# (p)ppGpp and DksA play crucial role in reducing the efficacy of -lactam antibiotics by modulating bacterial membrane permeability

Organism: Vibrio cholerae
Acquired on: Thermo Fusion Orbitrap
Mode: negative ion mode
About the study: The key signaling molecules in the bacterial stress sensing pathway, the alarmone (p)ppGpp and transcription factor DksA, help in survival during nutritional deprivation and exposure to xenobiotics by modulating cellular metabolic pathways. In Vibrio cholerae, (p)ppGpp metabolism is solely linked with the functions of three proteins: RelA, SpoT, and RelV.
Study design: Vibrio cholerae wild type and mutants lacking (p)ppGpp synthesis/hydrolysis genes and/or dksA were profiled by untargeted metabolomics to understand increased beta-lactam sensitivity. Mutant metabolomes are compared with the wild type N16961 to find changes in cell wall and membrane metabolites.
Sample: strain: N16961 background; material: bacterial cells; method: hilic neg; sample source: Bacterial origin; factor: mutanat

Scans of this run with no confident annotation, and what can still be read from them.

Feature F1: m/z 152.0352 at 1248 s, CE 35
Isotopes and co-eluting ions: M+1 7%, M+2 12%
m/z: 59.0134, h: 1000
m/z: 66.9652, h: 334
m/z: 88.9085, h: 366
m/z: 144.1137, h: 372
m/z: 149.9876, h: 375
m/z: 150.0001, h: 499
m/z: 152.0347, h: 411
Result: Tentative composition C7H6NO3-. Much of the strong signal is not assigned to this ion.

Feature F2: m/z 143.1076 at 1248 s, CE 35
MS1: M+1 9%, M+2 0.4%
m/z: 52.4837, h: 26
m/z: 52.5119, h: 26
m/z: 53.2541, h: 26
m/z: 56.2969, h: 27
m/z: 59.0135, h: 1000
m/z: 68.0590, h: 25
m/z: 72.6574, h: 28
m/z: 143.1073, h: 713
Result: C8H15O2-; most likely C8H16O2 as [M-H]-. No structure assigned. This scan alone may not settle the call. Confidence 0.82.
Fragment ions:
- 59.0135 = C2H3O2- (C6H12 lost)
- 143.1073 = precursor
Structure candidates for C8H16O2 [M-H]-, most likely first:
- Hexyl acetate, CCCCCCOC(C)=O: 0.22
- something else: 0.78

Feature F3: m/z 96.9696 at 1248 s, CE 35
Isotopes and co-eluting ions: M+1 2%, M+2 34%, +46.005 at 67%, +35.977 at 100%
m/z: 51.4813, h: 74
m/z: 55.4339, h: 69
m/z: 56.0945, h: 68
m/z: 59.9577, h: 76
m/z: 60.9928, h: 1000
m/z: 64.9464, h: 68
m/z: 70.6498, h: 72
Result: Tentative composition CH2ClO3-. This scan alone may not settle the call. Confidence 0.88.
Fragment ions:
- 60.9928 = CHO3- (HCl lost)

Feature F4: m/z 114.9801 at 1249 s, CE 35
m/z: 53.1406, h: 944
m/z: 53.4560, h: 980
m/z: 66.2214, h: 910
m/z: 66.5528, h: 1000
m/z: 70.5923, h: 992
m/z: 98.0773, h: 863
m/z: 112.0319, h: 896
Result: Tentative composition CH4ClO4-. Another ion of the same compound would help confirm this. Much of the strong signal is not assigned to this ion. The spectrum may be mixed.

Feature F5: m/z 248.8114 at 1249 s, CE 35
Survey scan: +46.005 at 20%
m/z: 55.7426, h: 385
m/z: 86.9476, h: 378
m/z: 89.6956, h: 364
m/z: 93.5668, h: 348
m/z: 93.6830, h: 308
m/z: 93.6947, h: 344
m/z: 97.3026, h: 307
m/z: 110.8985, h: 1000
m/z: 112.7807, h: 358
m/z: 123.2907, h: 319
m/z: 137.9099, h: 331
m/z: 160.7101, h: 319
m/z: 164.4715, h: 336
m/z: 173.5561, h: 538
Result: Likely inorganic or metal-containing ion. This scan alone may not settle the call. Confidence 0.78.

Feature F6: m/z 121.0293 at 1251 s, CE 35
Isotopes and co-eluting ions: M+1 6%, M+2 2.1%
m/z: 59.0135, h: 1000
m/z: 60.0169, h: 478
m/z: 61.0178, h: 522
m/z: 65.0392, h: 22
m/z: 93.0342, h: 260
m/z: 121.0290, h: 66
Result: C7H5O2-; most likely C7H6O2 as [M-H]-. No structure assigned.

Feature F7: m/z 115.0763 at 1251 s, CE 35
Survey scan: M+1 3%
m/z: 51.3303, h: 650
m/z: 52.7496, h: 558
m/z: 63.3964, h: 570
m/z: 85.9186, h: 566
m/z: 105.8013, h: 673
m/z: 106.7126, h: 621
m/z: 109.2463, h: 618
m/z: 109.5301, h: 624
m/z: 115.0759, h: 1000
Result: Tentative composition C6H11O2-. This scan alone may not settle the call. Much of the strong signal is not assigned to this ion.

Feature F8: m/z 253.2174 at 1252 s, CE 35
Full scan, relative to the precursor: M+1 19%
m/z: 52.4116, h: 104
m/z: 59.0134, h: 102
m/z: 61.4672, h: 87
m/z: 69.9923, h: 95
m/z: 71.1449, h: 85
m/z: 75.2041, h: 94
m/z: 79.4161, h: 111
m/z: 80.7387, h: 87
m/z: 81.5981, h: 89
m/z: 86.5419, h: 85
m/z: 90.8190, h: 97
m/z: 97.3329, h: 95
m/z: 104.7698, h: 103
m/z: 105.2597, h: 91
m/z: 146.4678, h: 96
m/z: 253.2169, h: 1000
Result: Ion formula C16H29O2-; adduct and structure open. This scan alone may not settle the call.

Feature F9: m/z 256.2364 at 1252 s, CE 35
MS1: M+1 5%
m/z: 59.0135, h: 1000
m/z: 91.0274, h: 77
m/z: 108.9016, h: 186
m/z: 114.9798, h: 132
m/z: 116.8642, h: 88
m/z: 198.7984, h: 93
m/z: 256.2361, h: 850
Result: Ion formula C16H31O2-; adduct and structure open. The selected precursor is its M+1 isotope peak. Confidence 0.92.

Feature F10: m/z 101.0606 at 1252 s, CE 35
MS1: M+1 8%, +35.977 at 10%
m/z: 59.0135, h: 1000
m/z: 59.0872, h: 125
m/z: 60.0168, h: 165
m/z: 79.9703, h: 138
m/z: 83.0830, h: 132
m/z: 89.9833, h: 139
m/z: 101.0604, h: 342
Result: Tentative composition C5H9O2-. This scan alone may not settle the call. Confidence 0.90.
Fragment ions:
- 59.0135 = C2H3O2- (C3H6 lost)
- 101.0604 = precursor

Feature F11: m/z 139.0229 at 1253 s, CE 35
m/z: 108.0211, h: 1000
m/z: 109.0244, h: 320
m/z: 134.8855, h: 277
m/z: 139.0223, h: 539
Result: Ion formula C6H4NO3-; adduct and structure open. The selected precursor is its M+1 isotope peak.

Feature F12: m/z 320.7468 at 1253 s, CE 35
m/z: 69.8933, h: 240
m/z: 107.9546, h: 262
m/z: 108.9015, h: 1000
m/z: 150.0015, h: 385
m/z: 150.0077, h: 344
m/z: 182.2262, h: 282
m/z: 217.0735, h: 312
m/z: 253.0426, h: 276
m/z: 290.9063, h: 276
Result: Likely inorganic or metal-containing ion. This scan alone may not settle the call. Confidence 0.78.

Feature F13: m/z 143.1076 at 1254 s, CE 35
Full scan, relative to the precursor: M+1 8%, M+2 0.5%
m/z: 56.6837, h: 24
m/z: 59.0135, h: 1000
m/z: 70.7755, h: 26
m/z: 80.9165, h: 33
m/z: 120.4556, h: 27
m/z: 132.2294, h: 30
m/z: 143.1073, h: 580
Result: C8H15O2-; most likely C8H16O2 as [M-H]-. No structure assigned. Confidence 0.85.
Fragment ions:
- 59.0135 = C2H3O2- (C6H12 lost)
- 143.1073 = precursor
Structure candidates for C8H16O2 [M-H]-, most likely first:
- octanoate, CCCCCCCC(=O)O: 0.27
- Hexyl acetate, CCCCCCOC(C)=O: 0.06
- something else: 0.67

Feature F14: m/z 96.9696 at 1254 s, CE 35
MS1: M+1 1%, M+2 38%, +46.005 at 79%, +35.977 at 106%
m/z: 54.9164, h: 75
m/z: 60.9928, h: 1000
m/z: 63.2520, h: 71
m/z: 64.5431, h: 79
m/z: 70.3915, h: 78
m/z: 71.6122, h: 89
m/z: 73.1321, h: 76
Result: Tentative composition CH2ClO3-. This scan alone may not settle the call. Confidence 0.88.
Fragment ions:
- 60.9928 = CHO3- (HCl lost)

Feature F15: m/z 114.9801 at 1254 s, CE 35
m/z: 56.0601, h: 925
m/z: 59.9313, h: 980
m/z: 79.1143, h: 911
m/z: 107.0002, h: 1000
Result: Tentative composition CH4ClO4-. Another ion of the same compound would help confirm this. Much of the strong signal is not assigned to this ion. The spectrum may be mixed.

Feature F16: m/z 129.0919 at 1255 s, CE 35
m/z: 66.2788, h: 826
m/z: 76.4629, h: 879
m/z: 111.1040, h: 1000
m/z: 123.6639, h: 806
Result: Tentative composition C7H13O2-. This scan alone may not settle the call. Much of the strong signal is not assigned to this ion. The spectrum may be mixed.

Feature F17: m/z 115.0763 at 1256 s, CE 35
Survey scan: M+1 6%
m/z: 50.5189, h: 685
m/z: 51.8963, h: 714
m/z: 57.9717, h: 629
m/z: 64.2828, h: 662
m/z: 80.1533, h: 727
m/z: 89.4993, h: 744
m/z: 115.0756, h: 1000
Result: Tentative composition C6H11O2-. This scan alone may not settle the call. Much of the strong signal is not assigned to this ion.

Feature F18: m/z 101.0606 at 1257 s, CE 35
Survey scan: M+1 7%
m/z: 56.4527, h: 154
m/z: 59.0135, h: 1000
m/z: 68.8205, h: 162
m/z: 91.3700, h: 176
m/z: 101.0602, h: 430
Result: C5H9O2-; most likely C5H10O2 as [M-H]-. No structure assigned. This scan alone may not settle the call. Confidence 0.82.
Fragment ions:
- 59.0135 = C2H3O2- (C3H6 lost)
- 101.0602 = precursor

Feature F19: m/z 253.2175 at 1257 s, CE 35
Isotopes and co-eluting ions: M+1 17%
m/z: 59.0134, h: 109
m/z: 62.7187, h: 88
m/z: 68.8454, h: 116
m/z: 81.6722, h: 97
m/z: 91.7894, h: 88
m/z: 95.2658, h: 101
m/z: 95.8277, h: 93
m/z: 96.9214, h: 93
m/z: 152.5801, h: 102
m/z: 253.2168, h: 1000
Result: Tentative composition C16H29O2-. This scan alone may not settle the call.
